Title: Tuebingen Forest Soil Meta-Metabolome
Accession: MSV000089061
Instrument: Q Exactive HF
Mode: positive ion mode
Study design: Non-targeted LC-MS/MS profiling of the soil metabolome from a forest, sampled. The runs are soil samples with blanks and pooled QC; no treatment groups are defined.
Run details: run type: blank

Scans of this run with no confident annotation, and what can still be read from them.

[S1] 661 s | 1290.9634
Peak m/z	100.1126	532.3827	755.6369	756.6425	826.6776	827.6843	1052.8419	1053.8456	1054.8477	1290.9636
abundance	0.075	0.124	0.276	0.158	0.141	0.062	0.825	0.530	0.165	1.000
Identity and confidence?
By mass alone: 100.1126 C6H14N+.

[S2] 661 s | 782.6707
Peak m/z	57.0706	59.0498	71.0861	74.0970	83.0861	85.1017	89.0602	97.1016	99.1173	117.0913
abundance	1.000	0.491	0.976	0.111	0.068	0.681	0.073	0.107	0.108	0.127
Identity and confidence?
C43H92NO10+; most likely C43H88O10 as [M+NH4]+. No structure assigned. Confidence 0.78.
Assigned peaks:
- 57.0706 C4H9+
- 59.0498 C3H7O+
- 71.0861 C5H11+
- 83.0861 C6H11+
- 85.1017 C6H13+
- 97.1016 C7H13+
- 99.1173 C7H15+
- 117.0913 C6H13O2+

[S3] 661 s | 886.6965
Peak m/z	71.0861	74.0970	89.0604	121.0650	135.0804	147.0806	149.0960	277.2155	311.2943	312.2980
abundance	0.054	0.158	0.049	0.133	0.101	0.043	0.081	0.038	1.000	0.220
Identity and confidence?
C50H96NO11+; most likely C50H92O11 as [M+NH4]+. No structure assigned.
